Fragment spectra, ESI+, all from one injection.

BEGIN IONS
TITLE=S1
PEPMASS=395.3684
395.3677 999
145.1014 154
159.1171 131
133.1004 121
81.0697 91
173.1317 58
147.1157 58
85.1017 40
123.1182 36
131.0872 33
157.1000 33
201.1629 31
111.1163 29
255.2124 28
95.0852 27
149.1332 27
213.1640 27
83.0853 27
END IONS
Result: Best ion formula, uncertain: C29H47+. Class: Steroids and steroid derivatives. Estimated probability 0.88. Elutes at 7.0 min.
Possible structures (probability): Ikshusterol, CCC(CCC(C)C1CCC2C3C(O)C=C4CC(O)CCC4(C)C3CCC12C)C(C)C as [M+H-2H2O]+ 0.19; Stigmast-4-ene-3,6-diol, CCC(CCC(C)C1CCC2C3CC(O)C4=CC(O)CCC4(C)C3CCC12C)C(C)C as [M+H-2H2O]+ 0.04; CCC(CCC(C)C1CCC2C3C=CC4=CC=CCC4(C)C3CCC12C)C(C)C as [M+H]+ 0.04; something else 0.73
Fragment ions: 81.0697: C6H9+; 83.0853: C6H11+; 85.1017: C6H13+; 95.0852: C7H11+; 111.1163: C8H15+; 133.1004: C10H13+; 145.1014: C11H13+; 149.1332: C11H17+; 159.1171: C12H15+; 173.1317: C13H17+; 201.1629: C15H21+; 213.1640: C16H21+; 395.3677: C29H47+ precursor

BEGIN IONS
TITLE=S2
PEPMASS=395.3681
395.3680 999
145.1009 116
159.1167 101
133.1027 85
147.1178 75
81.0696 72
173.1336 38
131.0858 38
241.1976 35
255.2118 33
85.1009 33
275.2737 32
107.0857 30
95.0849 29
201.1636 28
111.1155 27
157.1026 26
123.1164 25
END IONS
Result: Best ion formula, uncertain: C29H47+. Class: Steroids and steroid derivatives. Estimated probability 0.88. Elutes at 7.1 min.
Possible structures (probability): Ikshusterol, CCC(CCC(C)C1CCC2C3C(O)C=C4CC(O)CCC4(C)C3CCC12C)C(C)C as [M+H-2H2O]+ 0.19; Stigmast-4-ene-3,6-diol, CCC(CCC(C)C1CCC2C3CC(O)C4=CC(O)CCC4(C)C3CCC12C)C(C)C as [M+H-2H2O]+ 0.04; CCC(CCC(C)C1CCC2C3C=CC4=CC=CCC4(C)C3CCC12C)C(C)C as [M+H]+ 0.04; something else 0.73
Fragment ions: 81.0696: C6H9+; 85.1009: C6H13+; 95.0849: C7H11+; 107.0857: C8H11+; 123.1164: C9H15+; 131.0858: C10H11+; 145.1009: C11H13+; 147.1178: C11H15+; 159.1167: C12H15+; 173.1336: C13H17+; 201.1636: C15H21+; 255.2118: C19H27+; 275.2737: C20H35+; 395.3680: C29H47+ precursor

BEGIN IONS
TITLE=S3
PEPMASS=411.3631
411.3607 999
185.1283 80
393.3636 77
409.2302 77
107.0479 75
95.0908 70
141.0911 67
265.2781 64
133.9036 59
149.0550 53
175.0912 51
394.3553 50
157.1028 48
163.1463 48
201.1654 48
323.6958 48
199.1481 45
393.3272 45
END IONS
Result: Best ion formula, uncertain: C29H47O+. This scan alone may not settle the call. Elutes at 7.1 min.

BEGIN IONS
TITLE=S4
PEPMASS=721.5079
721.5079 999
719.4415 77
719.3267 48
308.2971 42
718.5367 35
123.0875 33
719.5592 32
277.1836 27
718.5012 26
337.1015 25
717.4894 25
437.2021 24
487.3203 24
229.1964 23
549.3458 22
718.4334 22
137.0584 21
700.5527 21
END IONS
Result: Best ion formula, uncertain: C36H74NaO12+. This ion alone may not settle the call. Elutes at 7.1 min.

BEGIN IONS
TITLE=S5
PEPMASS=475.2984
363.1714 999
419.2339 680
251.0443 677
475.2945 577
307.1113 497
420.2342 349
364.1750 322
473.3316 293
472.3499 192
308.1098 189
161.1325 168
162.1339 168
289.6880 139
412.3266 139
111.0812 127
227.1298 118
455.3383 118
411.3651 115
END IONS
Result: Tentative formulas, best first: C23H49NaO4PS+ (42% of fragment height). By mass alone: 161.1325 C12H17+, 111.0812 C7H11O+. Elutes at 7.2 min.

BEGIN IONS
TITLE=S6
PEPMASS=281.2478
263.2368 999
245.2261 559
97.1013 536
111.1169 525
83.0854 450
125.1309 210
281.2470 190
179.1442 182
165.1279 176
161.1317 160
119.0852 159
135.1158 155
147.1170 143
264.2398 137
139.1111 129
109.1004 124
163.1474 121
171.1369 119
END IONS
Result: Ion C18H33O2+, likely [M+H]+ of C18H32O2; structure open. Class: Fatty Acyls. Estimated probability 0.82. Elutes at 7.2 min.
Fragment ions: 83.0854: C6H11+; 97.1013: C7H13+; 109.1004: C8H13+; 111.1169: C8H15+; 119.0852: C9H11+; 139.1111: C9H15O+; 147.1170: C11H15+; 163.1474: C12H19+; 165.1279: C11H17O+; 245.2261: C18H29+; 263.2368: C18H31O+; 281.2470: C18H33O2+ precursor

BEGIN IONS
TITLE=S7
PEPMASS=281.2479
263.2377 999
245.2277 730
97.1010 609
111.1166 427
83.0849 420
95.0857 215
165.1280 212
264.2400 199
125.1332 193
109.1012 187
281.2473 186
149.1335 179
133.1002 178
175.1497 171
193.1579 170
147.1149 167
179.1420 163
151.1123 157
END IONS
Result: Ion C18H33O2+, likely [M+H]+ of C18H32O2; structure open. Class: Fatty Acyls. Estimated probability 0.84. Elutes at 7.2 min.
Fragment ions: 83.0849: C6H11+; 95.0857: C7H11+; 97.1010: C7H13+; 109.1012: C8H13+; 111.1166: C8H15+; 125.1332: C9H17+; 149.1335: C11H17+; 151.1123: C10H15O+; 165.1280: C11H17O+; 193.1579: C13H21O+; 245.2277: C18H29+; 263.2377: C18H31O+; 281.2473: C18H33O2+ precursor

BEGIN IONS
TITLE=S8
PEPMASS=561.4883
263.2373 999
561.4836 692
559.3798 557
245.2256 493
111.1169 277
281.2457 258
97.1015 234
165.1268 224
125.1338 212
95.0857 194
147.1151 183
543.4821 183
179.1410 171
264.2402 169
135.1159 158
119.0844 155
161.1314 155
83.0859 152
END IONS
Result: By mass alone: 111.1169 C8H15+, 97.1015 C7H13+, 95.0857 C7H11+, 83.0859 C6H11+. Elutes at 7.2 min.

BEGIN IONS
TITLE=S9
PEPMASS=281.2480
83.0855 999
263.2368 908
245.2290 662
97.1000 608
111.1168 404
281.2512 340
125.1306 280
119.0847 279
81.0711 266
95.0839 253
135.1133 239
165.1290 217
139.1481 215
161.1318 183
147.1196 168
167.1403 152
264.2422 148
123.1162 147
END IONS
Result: The ion is C18H33O2+. This scan alone may not settle the call. Elutes at 7.2 min.

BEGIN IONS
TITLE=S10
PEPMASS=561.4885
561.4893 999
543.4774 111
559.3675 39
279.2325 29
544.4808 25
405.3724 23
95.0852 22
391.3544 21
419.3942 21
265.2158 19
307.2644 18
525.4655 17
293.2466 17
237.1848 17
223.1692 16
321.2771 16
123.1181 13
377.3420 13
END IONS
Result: Best ion formula, uncertain: C36H65O4+. This scan alone may not settle the call. Estimated probability 0.78. Elutes at 7.3 min.
Fragment ions: 95.0852: C7H11+; 223.1692: C14H23O2+; 237.1848: C15H25O2+; 265.2158: C17H29O2+; 279.2325: C18H31O2+; 293.2466: C19H33O2+; 307.2644: C20H35O2+; 377.3420: C25H45O2+; 405.3724: C27H49O2+; 525.4655: C36H61O2+; 543.4774: C36H63O3+; 561.4893: C36H65O4+ precursor

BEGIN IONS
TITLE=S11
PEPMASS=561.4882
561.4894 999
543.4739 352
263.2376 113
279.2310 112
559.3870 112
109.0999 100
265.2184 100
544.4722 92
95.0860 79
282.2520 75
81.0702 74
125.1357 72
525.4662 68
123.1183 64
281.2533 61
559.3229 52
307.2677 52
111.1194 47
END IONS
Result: Best ion formula, uncertain: C36H65O4+. Elutes at 7.3 min.

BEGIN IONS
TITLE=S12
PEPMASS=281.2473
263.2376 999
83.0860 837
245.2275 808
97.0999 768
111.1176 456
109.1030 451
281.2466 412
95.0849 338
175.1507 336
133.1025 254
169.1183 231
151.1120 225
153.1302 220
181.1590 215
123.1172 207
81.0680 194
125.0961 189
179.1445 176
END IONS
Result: Ion C18H33O2+, likely [M+H]+ of C18H32O2; structure open. Class: Fatty Acyls. Estimated probability 0.82. Elutes at 7.3 min.
Fragment ions: 83.0860: C6H11+; 95.0849: C7H11+; 111.1176: C8H15+; 123.1172: C9H15+; 125.0961: C8H13O+; 151.1120: C10H15O+; 181.1590: C12H21O+; 245.2275: C18H29+; 263.2376: C18H31O+; 281.2466: C18H33O2+ precursor

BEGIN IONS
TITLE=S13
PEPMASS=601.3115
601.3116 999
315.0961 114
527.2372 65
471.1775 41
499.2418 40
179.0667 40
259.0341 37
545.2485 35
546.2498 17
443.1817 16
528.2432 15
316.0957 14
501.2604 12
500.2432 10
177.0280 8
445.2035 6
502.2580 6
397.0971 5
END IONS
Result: Ion C28H51NaO10P+, likely [M+Na]+ of C28H51O10P; structure open. Estimated probability 0.84. Elutes at 7.3 min.
Fragment ions: 177.0280: C4H11NaO4P+; 259.0341: C8H13NaO6P+; 315.0961: C12H21NaO6P+; 443.1817: C19H33NaO8P+; 471.1775: C20H33NaO9P+; 499.2418: C23H41NaO8P+; 527.2372: C24H41NaO9P+; 545.2485: C24H43NaO10P+; 601.3116: C28H51NaO10P+ precursor

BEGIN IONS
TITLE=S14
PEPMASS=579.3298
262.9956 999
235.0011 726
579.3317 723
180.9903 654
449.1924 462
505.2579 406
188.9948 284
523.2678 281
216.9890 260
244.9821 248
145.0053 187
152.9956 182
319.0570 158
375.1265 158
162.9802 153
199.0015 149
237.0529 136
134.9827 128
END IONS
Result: Best ion formula, uncertain: C28H52O10P+. Estimated probability 0.67. Elutes at 7.3 min.
Fragment ions: 145.0053: C5H6O3P+; 152.9956: C3H6O5P+; 162.9802: C4H4O5P+; 180.9903: C4H6O6P+; 188.9948: C6H6O5P+; 216.9890: C7H6O6P+; 235.0011: C7H8O7P+; 237.0529: C8H14O6P+; 262.9956: C8H8O8P+; 449.1924: C20H34O9P+; 505.2579: C24H42O9P+; 523.2678: C24H44O10P+; 579.3317: C28H52O10P+ precursor

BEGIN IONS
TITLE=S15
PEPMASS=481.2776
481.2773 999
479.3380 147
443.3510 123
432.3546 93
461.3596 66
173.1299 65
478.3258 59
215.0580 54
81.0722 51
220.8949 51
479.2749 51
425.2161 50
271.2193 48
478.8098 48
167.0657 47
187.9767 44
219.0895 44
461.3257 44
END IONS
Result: The ion is C24H42NaO8+. This ion alone may not settle the call. Elutes at 7.3 min.

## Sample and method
Species: Homo sapiens
Mass spectrometer: maXis
Material: feces
Study: Danone fermentation study
